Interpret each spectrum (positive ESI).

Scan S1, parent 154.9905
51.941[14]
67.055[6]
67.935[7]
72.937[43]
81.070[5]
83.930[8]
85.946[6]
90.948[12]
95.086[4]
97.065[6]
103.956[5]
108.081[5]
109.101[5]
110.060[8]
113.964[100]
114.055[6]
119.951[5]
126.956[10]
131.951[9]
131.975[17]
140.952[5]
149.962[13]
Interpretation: Likely inorganic or metal-containing ion. (p = 0.80). Eluted at 12 s.

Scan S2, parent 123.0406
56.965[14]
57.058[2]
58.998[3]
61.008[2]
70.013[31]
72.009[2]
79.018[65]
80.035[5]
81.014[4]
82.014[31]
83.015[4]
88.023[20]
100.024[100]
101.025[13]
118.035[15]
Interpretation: Reads as magnesium adduct ion (MgC4H7N2O+). A better scan would help confirm this. (p = 0.85). Eluted at 13 s.

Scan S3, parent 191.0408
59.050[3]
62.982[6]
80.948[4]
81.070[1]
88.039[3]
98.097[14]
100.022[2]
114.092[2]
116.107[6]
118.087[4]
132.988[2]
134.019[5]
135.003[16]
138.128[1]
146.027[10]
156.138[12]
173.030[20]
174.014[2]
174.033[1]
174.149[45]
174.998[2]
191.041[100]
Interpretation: Precursor loses H2O to 173.030. Eluted at 17 s.

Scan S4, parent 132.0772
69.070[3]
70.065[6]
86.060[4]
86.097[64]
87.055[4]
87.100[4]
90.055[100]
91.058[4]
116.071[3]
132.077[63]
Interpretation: Likely Creatine, CN(CC(=O)O)C(=N)N (C4H9N3O2, [M+H]+). (p = 0.89). Eluted at 18 s.
Ranked candidates for C4H9N3O2 [M+H]+: 0.89 Creatine, CN(CC(=O)O)C(=N)N | 0.11 not listed

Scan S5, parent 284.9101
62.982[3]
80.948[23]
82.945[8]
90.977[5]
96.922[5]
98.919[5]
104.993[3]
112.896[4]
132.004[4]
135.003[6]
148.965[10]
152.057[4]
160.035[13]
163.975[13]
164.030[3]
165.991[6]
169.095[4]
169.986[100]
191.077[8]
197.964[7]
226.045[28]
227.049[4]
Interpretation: Likely inorganic or metal-containing ion. A better scan would help confirm this. (p = 0.78). Eluted at 16 s.

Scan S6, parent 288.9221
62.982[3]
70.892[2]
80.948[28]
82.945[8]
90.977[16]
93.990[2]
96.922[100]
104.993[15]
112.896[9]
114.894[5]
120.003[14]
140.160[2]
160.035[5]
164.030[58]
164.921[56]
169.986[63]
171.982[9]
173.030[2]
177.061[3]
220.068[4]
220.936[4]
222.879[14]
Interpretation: Likely inorganic or metal-containing ion. A better scan would help confirm this. (p = 0.78). Eluted at 14 s.

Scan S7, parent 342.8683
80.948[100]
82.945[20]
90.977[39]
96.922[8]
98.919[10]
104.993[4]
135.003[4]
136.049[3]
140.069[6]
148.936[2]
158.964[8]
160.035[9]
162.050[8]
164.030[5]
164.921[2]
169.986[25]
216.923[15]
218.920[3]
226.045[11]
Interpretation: Likely inorganic or metal-containing ion. (p = 0.80). Eluted at 15 s.

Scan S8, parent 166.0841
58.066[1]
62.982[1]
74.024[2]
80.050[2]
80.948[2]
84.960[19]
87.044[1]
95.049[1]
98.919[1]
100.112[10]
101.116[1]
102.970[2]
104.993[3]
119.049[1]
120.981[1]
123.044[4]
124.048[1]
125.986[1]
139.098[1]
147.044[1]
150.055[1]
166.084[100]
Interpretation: Composition C7H13NNaO2+; not identified further. This ion alone may not settle the call. Eluted at 15 s.

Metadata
Species: Homo sapiens
Instrument: Q Exactive
Study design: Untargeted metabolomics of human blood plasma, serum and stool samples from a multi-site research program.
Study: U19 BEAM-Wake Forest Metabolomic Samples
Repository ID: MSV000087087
